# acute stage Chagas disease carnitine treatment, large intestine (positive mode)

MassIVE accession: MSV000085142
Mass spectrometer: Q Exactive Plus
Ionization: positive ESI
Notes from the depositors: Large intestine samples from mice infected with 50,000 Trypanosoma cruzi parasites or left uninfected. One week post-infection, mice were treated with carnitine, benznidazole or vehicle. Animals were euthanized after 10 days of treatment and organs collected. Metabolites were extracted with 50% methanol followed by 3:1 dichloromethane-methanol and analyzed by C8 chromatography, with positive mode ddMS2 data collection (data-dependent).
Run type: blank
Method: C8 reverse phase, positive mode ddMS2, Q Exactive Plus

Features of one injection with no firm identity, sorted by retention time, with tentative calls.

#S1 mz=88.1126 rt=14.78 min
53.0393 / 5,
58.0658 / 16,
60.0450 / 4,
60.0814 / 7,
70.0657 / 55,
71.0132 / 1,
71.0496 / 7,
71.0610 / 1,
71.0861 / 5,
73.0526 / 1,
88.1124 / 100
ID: C5H14N+; most likely C5H13N as [M+H]+. No structure assigned.

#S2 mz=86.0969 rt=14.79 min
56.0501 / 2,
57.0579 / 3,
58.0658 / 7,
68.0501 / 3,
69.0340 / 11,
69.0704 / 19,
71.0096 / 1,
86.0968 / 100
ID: Precursor loses NH3 to 69.0704, C2H4 to 58.0658.

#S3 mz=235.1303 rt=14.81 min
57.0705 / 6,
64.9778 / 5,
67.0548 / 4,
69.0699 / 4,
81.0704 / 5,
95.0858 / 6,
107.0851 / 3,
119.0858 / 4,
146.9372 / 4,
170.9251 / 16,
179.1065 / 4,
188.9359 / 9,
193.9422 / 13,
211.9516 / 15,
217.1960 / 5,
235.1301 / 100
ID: Tentative composition C12H20NaO3+. This spectrum alone may not be enough to confirm it.

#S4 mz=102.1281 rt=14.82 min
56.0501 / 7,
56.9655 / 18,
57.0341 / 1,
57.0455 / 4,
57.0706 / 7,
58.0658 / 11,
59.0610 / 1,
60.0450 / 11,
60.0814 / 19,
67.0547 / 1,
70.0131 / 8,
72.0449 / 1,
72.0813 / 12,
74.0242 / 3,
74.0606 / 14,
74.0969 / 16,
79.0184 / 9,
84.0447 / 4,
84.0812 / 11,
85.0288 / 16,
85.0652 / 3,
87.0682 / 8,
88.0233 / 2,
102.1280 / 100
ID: Tentative composition C6H16N+.

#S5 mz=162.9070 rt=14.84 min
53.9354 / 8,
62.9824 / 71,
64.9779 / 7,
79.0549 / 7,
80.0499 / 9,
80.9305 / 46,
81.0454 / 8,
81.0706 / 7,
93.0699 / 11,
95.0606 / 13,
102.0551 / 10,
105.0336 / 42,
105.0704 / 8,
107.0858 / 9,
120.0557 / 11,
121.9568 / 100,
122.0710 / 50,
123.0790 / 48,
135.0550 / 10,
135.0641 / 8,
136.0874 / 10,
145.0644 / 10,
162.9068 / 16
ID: No annotation.

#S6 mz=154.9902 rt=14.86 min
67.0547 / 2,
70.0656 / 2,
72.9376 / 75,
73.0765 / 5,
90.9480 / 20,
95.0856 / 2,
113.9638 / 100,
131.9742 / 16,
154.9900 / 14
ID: Likely inorganic or metal-containing ion.

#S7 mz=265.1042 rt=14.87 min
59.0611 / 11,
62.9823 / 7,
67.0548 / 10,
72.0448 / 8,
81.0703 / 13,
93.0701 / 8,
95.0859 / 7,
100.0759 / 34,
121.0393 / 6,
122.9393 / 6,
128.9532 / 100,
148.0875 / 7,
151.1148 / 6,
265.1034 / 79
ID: Low-mass fragments fit 121.0393 C6H5N2O+, 100.0759 C5H10NO+, 95.0859 C7H11+, 93.0701 C7H9+, 81.0703 C6H9+, 72.0448 C3H6NO+.

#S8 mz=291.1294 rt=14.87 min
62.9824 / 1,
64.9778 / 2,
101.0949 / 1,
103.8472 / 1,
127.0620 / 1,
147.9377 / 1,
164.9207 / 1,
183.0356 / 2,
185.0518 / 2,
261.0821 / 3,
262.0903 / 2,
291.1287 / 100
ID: Tentative composition C20H20P+. This spectrum alone may not be enough to confirm it.

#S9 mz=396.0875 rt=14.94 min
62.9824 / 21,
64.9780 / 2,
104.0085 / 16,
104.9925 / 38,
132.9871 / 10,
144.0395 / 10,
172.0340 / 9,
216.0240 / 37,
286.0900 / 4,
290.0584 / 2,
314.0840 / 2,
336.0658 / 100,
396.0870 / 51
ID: Precursor loses C2H4O2 to 336.0658, C6H12O6 to 216.0240.

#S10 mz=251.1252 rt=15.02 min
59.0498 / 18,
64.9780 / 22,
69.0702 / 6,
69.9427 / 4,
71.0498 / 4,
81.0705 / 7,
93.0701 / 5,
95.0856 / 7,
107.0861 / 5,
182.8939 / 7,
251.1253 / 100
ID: Tentative composition C12H20NaO4+. This spectrum alone may not be enough to confirm it.
Annotated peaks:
m/z 251.1253 C12H20NaO4+ precursor
m/z 107.0861 C8H11+
m/z 95.0856 C7H11+
m/z 93.0701 C7H9+
m/z 81.0705 C6H9+
m/z 71.0498 C4H7O+
m/z 69.0702 C5H9+
m/z 59.0498 C3H7O+

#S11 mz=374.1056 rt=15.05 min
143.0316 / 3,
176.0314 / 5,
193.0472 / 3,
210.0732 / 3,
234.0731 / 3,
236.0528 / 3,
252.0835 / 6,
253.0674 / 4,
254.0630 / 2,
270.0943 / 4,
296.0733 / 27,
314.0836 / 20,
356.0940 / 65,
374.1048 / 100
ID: C13H21NNaO10+; most likely C13H21NO10 as [M+Na]+. No structure assigned.

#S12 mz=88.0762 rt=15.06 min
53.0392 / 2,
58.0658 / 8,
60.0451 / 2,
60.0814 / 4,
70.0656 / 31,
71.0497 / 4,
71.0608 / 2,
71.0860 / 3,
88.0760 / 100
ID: C4H10NO+; most likely C4H9NO as [M+H]+. No structure assigned.
Annotated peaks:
m/z 88.0760 C4H10NO+ precursor
m/z 71.0497 C4H7O+
m/z 70.0656 C4H8N+
m/z 60.0814 C3H10N+
m/z 60.0451 C2H6NO+
m/z 58.0658 C3H8N+
m/z 53.0392 C4H5+
Structure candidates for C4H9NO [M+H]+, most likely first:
2-methylazetidin-2-ol, CC1(O)CCN1 0.07
3-aminobut-3-en-2-ol, C=C(N)C(C)O 0.05
1-imino-2-methylpropan-2-ol, CC(C)(O)C=N 0.03
something else 0.85

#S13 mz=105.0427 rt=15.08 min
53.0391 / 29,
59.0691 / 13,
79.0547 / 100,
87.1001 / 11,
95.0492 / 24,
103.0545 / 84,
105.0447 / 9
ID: Unknown.

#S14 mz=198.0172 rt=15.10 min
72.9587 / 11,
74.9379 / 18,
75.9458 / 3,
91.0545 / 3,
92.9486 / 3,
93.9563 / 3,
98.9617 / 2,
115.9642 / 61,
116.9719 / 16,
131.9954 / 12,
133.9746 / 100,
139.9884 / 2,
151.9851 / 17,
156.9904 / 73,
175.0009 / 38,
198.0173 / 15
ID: Likely inorganic or metal-containing ion.

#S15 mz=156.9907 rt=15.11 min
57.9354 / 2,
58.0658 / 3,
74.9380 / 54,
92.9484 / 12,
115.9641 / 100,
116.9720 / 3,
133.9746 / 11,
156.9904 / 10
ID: Likely inorganic or metal-containing ion.

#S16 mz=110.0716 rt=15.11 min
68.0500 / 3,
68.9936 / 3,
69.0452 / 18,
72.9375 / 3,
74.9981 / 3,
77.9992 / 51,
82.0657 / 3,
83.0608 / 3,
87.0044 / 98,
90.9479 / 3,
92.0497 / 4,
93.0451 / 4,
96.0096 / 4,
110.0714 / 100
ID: C5H8N3+; most likely C5H7N3 as [M+H]+. No structure assigned.

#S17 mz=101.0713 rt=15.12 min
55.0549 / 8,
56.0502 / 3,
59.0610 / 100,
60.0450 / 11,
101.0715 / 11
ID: C4H9N2O+; most likely C4H8N2O as [M+H]+. No structure assigned. Class: Carboxylic acids and derivatives.
Annotated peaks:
m/z 101.0715 C4H9N2O+ precursor
m/z 60.0450 C2H6NO+
m/z 59.0610 C2H7N2+
Structure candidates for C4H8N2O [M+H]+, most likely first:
N-(1-aminoethylidene)acetamide, CC(=O)N=C(C)N 0.10
N-(methyliminomethyl)acetamide, CN=CNC(C)=O 0.05
something else 0.85

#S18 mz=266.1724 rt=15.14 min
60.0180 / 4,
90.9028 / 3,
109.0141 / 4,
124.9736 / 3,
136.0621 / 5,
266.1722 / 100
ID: Ion formula C13H25NNaO3+; adduct and structure open. Another ion of the same compound would help confirm this.

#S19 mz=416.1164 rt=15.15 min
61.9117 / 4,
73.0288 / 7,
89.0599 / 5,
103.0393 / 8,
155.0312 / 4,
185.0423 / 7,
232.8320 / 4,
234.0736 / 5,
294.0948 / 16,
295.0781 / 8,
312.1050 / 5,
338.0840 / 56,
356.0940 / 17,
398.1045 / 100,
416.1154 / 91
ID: C15H23NNaO11+; most likely C15H23NO11 as [M+Na]+. No structure assigned.
